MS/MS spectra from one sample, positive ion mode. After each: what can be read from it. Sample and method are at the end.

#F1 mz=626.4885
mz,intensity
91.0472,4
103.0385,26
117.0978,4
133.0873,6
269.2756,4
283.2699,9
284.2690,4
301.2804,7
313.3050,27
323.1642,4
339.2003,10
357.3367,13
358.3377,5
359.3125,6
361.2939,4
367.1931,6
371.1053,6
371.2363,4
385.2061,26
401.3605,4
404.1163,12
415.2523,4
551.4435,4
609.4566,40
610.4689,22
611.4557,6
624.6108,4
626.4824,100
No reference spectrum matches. Formula: undetermined. Losses from the precursor: NH3 to 609.4566. Small ions: 103.0385 C4H7O3+. tR 1943 s.

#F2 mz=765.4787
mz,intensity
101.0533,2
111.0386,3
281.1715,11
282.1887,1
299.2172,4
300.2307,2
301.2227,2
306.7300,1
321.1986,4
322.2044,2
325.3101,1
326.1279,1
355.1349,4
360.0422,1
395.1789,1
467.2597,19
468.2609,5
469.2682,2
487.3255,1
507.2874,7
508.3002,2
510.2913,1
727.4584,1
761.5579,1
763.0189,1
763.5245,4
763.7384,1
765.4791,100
C40H70NaO12+; most likely C40H70O12 as [M+Na]+. No structure assigned. Confidence 0.85. tR 2000 s.
Assigned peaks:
  765.4791 = C40H70NaO12+ (precursor)
  507.2874 = C26H44NaO8+
  325.3101 = C21H41O2+
  299.2172 = C15H32NaO4+

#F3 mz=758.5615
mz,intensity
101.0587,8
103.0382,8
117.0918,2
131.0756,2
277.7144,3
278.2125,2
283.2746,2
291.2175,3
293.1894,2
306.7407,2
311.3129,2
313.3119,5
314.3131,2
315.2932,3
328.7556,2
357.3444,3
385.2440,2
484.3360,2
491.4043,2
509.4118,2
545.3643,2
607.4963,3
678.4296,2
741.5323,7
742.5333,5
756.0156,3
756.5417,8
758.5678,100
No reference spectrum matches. Formula: undetermined. Losses from the precursor: NH3 to 741.5323. Small ions: 117.0918 C6H13O2+, 103.0382 C4H7O3+. tR 1938 s.

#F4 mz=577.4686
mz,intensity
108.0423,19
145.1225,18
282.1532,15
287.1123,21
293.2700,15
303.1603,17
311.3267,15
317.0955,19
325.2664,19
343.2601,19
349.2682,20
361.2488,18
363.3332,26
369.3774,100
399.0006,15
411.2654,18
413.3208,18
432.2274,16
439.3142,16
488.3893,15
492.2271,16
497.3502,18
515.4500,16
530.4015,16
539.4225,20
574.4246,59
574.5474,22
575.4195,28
Ion formula probably C32H65O8+. Another ion of the same compound would help confirm this. tR 1910 s.

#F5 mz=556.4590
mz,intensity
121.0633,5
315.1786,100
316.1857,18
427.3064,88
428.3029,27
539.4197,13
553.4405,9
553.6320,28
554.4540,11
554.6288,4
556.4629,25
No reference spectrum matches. Tentative formulas, best first: C32H62NO6+ (score 0.59, explains 55%). If C32H62NO6+: fragment formulas: 427.3064 C24H43O6+, 315.1786 C16H27O6+, 121.0633 C8H9O+. tR 1976 s.

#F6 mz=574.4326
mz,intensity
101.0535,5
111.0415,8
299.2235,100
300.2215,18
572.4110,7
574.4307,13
Ion formula probably C29H61NNaO8+. Another ion of the same compound would help confirm this. Confidence 0.78. tR 1997 s.
Assigned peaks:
  574.4307 = C29H61NNaO8+ (precursor)
  111.0415 = C4H8NaO2+

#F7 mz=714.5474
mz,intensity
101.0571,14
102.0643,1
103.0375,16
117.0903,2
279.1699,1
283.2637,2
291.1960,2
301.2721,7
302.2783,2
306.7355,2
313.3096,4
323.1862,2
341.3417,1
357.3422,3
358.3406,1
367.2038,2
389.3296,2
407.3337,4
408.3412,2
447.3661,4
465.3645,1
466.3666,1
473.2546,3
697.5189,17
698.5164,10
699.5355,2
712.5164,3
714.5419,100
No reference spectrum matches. Formula: undetermined. Small ions: 103.0375 C4H7O3+, 102.0643 C3H8N3O+. tR 1938 s.

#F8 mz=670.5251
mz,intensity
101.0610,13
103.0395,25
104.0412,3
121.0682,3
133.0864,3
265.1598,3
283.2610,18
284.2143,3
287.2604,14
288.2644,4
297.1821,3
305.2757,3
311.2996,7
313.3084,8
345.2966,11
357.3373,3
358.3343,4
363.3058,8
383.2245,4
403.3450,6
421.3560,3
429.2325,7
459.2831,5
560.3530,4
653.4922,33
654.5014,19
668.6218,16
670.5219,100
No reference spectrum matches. Tentative formulas, best first: C38H72NO8+ (score 0.21, explains 71%). Losses from the precursor: NH3 to 653.4922. tR 1941 s.

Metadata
Species: Bacteria (unidentified marine isolate)
Instrument: micrOTOF-Q II
Extract: ethyl acetate
Insecticidal activity class: C
Method: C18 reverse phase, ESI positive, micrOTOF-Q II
Medium: A1 liquid medium
Material: bacterial culture extract
Project: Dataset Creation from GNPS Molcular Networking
